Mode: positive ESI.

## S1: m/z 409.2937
strong (>30%): 355.2624 [C24H35O2+ (3 H2O lost)] 373.2751 [C24H37O3+ (2 H2O lost)]
medium (5-30%): 129.0701 [C10H9+] 133.1003 [C10H13+] 143.1080 145.0977 147.1172 [C11H15+] 149.0973 159.1105 171.1415 199.1452 205.1197 207.1264 213.1637 [C16H21+] 254.2062 272.2105 283.2515 291.1935 [C18H27O3+] 319.2440 337.2538 [C24H33O+ (H8O4 lost)] 355.0396 356.2704 [C24H36O2+•] 371.2595 373.2225 374.2720 389.2683 390.9963 391.2880
Annotation: Tentatively Muricholic acid, CC(CCC(=O)O)C1CCC2C3C(O)C(O)C4CC(O)CCC4(C)C3CCC12C or a related isomer (C24H40O5, [M+H]+). Likely class: Steroids and steroid derivatives. RT 4.5 min.
Chance of each structure for C24H40O5 [M+H]+: Muricholic acid, CC(CCC(=O)O)C1CCC2C3C(O)C(O)C4CC(O)CCC4(C)C3CCC12C (22%); cholic acid, CC(CCC(=O)O)C1CCC2C3C(O)CC4CC(O)CCC4(C)C3CC(O)C12C (4%); something else (74%)

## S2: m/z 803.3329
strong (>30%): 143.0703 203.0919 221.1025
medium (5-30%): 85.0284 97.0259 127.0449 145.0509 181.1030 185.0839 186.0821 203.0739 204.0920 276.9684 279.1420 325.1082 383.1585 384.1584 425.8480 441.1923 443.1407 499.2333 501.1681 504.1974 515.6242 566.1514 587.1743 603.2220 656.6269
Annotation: Fragments with one fitting formula: 143.0703 C7H11O3+, 85.0284 C4H5O2+. RT 2.1 min.

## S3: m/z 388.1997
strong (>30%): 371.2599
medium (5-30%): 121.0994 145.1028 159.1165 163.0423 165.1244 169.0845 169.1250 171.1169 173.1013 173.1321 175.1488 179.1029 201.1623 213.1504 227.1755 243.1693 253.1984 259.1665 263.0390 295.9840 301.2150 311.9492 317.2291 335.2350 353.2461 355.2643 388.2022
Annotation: Fragments with one fitting formula: 173.1321 C13H17+, 171.1169 C13H15+, 159.1165 C12H15+. RT 4.6 min.

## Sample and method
Source: Homo sapiens
Instrument: maXis impact HD
Method: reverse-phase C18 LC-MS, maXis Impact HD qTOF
Extract: 90% ethanol-water
Material: stool (fecal swab)
Title: American Gut Phase 1 - Metabolomics
